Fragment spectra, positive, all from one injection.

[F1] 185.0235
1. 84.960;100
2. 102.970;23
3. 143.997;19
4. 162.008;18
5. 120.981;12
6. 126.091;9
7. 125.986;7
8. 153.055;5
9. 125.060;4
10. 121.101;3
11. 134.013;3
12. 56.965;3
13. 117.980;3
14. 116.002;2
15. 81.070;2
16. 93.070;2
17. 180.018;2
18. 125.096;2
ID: Probably not a sample metabolite as such: calcium adduct ion, CaC5H9N2O3+. Retention 2.2 min.

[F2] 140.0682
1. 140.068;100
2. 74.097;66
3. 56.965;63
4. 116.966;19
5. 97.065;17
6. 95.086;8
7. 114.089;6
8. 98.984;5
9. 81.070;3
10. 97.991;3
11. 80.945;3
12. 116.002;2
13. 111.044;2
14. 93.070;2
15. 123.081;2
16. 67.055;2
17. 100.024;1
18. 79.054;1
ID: Ion formula probably C5H11NNaO2+. This spectrum alone may not be enough to confirm it. Much of the strong signal is not assigned to this ion. Retention 2.4 min.

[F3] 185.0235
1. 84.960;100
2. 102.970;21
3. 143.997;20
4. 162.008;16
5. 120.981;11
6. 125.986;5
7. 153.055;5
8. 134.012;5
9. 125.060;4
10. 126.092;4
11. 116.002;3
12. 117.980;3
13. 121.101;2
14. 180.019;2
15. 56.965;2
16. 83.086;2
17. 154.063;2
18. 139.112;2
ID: Probably not a sample metabolite as such: calcium adduct ion, CaC5H9N2O3+. Retention 2.6 min.

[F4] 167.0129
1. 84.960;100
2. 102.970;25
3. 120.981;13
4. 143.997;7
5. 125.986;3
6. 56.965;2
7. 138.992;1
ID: Likely inorganic or metal-containing ion. Retention 3.1 min.

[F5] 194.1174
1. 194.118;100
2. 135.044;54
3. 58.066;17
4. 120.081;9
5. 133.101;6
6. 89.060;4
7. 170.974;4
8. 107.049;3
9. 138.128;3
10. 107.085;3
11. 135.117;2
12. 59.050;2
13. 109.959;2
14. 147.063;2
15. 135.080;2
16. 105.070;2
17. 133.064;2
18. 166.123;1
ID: [M]+ of C11H16NO2; best candidate, uncertain: (4-carboxyphenyl)methyl-trimethylazanium, C[N+](C)(C)Cc1ccc(C(=O)O)cc1. Retention 2.1 min.
Possible structures for C11H16NO2 [M]+ (probability): (4-carboxyphenyl)methyl-trimethylazanium, C[N+](C)(C)Cc1ccc(C(=O)O)cc1 (53%) | (3-carboxyphenyl)methyl-trimethylazanium, C[N+](C)(C)Cc1cccc(C(=O)O)c1 (6%) | other (41%)
Peak formulas, by exact mass: m/z 194.118 C11H16NO2+ precursor | m/z 138.128 C9H16N+ loss of C2O2 | m/z 135.044 C8H7O2+ loss of C3H9N | m/z 133.101 C10H13+ loss of CH3NO2 | m/z 120.081 C8H10N+ loss of C3H6O2 | m/z 107.085 C8H11+ loss of C3H5NO2 | m/z 107.049 C7H7O+ loss of C4H9NO | m/z 58.066 C3H8N+

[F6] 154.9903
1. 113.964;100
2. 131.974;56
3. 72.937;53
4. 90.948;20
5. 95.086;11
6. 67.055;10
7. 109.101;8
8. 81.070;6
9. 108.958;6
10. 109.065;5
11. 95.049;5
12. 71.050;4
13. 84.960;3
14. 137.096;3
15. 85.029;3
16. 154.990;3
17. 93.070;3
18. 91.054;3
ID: Likely inorganic or metal-containing ion. Retention 2.5 min.

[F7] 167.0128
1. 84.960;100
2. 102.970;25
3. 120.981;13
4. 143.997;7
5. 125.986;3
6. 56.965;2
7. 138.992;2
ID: Likely inorganic or metal-containing ion. Retention 2.8 min.

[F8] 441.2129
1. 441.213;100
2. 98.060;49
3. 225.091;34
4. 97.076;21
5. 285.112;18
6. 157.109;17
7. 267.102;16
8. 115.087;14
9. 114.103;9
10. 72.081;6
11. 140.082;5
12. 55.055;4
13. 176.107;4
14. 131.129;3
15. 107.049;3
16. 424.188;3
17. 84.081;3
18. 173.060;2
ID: Ion C23H29N4O5+, likely [M+H]+ of C23H28N4O5; structure open. Retention 2.6 min.
Possible structures for C23H28N4O5 [M+H]+ (probability): N=C(N)NCCCCNC(=O)C1c2cc(CCC(=O)O)ccc2OC1c1ccc(O)cc1 (in silico) (13%) | N=C(N)NCCCCNC(=O)C1C(c2ccc(O)cc2)C(C(=O)O)C1c1ccc(O)cc1 (in silico) (3%) | other (84%)
Peak formulas, by exact mass: m/z 441.213 C23H29N4O5+ precursor | m/z 424.188 C23H26N3O5+ loss of NH3 | m/z 285.112 C17H17O4+ | m/z 267.102 C17H15O3+ | m/z 225.091 C15H13O2+ | m/z 176.107 C11H14NO+ | m/z 173.060 C11H9O2+ | m/z 157.109 C6H13N4O+ | m/z 140.082 C6H10N3O+ | m/z 131.129 C5H15N4+ | m/z 115.087 C5H11N2O+ | m/z 114.103 C5H12N3+ | m/z 107.049 C7H7O+ | m/z 98.060 C5H8NO+ | m/z 97.076 C5H9N2+ | m/z 84.081 C5H10N+ | m/z 72.081 C4H10N+ | m/z 55.055 C4H7+

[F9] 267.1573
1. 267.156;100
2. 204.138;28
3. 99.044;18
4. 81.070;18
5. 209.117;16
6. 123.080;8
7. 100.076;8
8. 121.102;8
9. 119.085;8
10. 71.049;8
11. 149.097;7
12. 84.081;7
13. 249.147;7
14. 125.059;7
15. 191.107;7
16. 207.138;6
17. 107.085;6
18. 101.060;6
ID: Mass differences fit H2O to 249.147. Small ions: 119.085 C9H11+, 107.085 C8H11+, 84.081 C5H10N+, 81.070 C6H9+, 71.049 C4H7O+. Commonly read as 84.081 (lysine or pipecolate immonium), though other structures fit. Formula: undetermined. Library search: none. Retention 2.1 min.

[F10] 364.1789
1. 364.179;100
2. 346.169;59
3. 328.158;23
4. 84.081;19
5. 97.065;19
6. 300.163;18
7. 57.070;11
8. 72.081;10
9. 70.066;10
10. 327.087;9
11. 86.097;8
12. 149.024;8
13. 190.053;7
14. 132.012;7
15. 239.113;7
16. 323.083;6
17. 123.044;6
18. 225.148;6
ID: Ion C16H30NO6S+, likely [M+H]+ of C16H29NO6S; structure open. A better scan would help confirm this. Retention 2.3 min.
Peak formulas, by exact mass: m/z 364.179 C16H30NO6S+ precursor | m/z 346.169 C16H28NO5S+ loss of H2O | m/z 328.158 C16H26NO4S+ loss of 2 H2O | m/z 300.163 C15H26NO3S+ loss of CH2O2 + H2O | m/z 225.148 C13H21O3+ | m/z 190.053 C7H12NO3S+ | m/z 149.024 C8H5O3+ | m/z 132.012 C4H6NO2S+ | m/z 123.044 C7H7O2+ | m/z 97.065 C6H9O+ | m/z 86.097 C5H12N+ | m/z 84.081 C5H10N+ | m/z 72.081 C4H10N+ | m/z 70.066 C4H8N+ | m/z 57.070 C4H9+

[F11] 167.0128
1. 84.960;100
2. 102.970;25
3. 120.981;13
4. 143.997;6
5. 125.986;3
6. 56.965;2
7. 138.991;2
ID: Likely inorganic or metal-containing ion. Retention 2.2 min.

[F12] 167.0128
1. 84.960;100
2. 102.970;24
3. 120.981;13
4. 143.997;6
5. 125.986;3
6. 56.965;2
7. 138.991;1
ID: Probably not a sample metabolite as such: calcium adduct ion, CaC5H7N2O2+. Retention 2.4 min.

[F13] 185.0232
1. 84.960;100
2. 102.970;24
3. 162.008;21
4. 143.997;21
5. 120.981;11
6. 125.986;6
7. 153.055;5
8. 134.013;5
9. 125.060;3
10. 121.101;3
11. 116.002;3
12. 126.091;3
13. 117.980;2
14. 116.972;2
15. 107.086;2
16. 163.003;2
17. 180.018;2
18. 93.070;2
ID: Probably not a sample metabolite as such: calcium adduct ion, CaC5H9N2O3+. Retention 3.1 min.

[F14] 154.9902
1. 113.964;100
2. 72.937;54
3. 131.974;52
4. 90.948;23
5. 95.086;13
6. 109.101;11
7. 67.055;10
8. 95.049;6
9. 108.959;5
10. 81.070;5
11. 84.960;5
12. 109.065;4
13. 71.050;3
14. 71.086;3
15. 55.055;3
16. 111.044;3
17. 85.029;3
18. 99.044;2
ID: Likely inorganic or metal-containing ion. Retention 2.3 min.

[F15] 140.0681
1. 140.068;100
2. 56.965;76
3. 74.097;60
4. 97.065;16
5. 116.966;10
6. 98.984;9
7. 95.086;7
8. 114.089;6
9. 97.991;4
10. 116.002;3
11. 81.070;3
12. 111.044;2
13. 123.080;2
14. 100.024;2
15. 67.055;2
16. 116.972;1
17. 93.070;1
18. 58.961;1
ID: Ion formula probably C5H11NNaO2+. This spectrum alone may not be enough to confirm it. Much of the strong signal is not assigned to this ion. Retention 3.0 min.

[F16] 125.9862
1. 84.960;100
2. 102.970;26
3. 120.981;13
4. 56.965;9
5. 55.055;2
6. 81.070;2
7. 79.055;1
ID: Probably not a sample metabolite as such: calcium adduct ion, CaC3H4NO2+. Retention 2.1 min.

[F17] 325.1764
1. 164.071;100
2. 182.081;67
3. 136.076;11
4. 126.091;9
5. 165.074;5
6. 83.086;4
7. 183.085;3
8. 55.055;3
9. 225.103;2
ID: Ion formula probably C16H25N2O5+. This spectrum alone may not be enough to confirm it. Retention 2.3 min.
Peak formulas, by exact mass: m/z 182.081 C9H12NO3+ | m/z 164.071 C9H10NO2+ | m/z 136.076 C8H10NO+ | m/z 126.091 C7H12NO+ | m/z 83.086 C6H11+

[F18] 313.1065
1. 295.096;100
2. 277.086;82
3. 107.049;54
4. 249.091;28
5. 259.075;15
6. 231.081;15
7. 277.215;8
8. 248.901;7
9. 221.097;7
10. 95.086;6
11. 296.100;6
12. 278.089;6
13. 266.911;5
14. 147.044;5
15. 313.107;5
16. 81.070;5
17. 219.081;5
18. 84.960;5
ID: Ion C18H17O5+, likely [M+H]+ of C18H16O5; structure open. Retention 3.1 min.
Peak formulas, by exact mass: m/z 313.107 C18H17O5+ precursor | m/z 295.096 C18H15O4+ loss of H2O | m/z 277.086 C18H13O3+ loss of 2 H2O | m/z 259.075 C18H11O2+ loss of 3 H2O | m/z 249.091 C17H13O2+ loss of CH2O2 + H2O | m/z 231.081 C17H11O+ loss of CH6O4 | m/z 221.097 C16H13O+ loss of C2H4O4 | m/z 219.081 C16H11O+ loss of C2H6O4 | m/z 147.044 C9H7O2+ | m/z 107.049 C7H7O+ | m/z 95.086 C7H11+ | m/z 81.070 C6H9+

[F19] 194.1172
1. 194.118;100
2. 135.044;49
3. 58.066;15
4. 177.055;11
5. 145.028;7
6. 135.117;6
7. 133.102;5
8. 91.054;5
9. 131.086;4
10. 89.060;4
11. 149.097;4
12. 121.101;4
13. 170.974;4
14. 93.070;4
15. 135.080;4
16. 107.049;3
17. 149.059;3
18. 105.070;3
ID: Ion formula probably C11H16NO2+. Retention 2.5 min.
Possible structures for C11H16NO2 [M]+ (probability): (4-carboxyphenyl)methyl-trimethylazanium, C[N+](C)(C)Cc1ccc(C(=O)O)cc1 (16%) | other (84%)
Peak formulas, by exact mass: m/z 194.118 C11H16NO2+ precursor | m/z 149.097 C10H13O+ loss of CH3NO | m/z 149.059 C9H9O2+ loss of C2H7N | m/z 135.117 C10H15+ loss of CHNO2 | m/z 135.080 C9H11O+ loss of C2H5NO | m/z 135.044 C8H7O2+ loss of C3H9N | m/z 133.102 C10H13+ loss of CH3NO2 | m/z 131.086 C10H11+ loss of CH5NO2 | m/z 107.049 C7H7O+ loss of C4H9NO | m/z 105.070 C8H9+ loss of C3H7NO2 | m/z 93.070 C7H9+ | m/z 91.054 C7H7+ | m/z 58.066 C3H8N+

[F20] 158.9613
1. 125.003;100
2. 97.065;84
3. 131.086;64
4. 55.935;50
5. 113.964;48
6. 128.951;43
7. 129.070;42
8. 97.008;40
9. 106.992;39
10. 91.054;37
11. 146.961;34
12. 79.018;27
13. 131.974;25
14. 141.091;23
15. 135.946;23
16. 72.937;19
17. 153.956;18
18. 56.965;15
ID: Probably not a sample metabolite as such: iron adduct ion, FeC3H5NO3+. Retention 2.1 min.

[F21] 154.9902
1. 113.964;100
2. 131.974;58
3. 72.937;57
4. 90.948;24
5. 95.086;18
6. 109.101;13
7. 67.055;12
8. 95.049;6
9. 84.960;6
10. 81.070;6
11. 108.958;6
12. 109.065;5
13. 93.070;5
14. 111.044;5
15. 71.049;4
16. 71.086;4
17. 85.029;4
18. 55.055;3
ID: Likely inorganic or metal-containing ion. Retention 2.1 min.

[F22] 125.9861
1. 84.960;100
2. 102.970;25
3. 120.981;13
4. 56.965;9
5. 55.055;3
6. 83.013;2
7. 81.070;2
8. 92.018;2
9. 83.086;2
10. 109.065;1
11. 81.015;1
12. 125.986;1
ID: Probably not a sample metabolite as such: calcium adduct ion, CaC3H4NO2+. Retention 2.9 min.

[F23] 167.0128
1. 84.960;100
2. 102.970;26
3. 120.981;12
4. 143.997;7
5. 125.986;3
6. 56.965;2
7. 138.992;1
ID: Likely inorganic or metal-containing ion. Retention 2.6 min.

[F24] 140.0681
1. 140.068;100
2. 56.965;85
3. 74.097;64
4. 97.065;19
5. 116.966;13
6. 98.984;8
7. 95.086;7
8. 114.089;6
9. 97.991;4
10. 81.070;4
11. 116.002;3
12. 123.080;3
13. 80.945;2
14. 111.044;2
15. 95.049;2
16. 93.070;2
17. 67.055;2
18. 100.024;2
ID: Formula: undetermined. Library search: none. Retention 2.8 min.

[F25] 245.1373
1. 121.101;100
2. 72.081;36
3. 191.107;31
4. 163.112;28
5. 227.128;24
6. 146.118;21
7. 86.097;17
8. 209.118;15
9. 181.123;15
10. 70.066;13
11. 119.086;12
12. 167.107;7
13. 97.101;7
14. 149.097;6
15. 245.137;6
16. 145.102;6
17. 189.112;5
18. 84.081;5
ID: Mass differences fit H2O to 227.128, 2 H2O to 209.118. Small ions: 145.102 C11H13+, 119.086 C9H11+, 97.101 C7H13+, 86.097 C5H12N+, 84.081 C5H10N+, 72.081 C4H10N+, 70.066 C4H8N+. Commonly read as 86.097 (leucine or isoleucine immonium), though other structures fit. Formula: undetermined. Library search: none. Retention 2.2 min.

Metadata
Acquired on: Q Exactive
Study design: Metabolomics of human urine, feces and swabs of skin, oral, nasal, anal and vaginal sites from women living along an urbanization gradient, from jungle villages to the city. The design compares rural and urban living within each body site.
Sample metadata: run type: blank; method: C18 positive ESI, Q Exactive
Dataset: Amerindians UrbanizationGradient
Keywords: feces, urine, skin, urban
MassIVE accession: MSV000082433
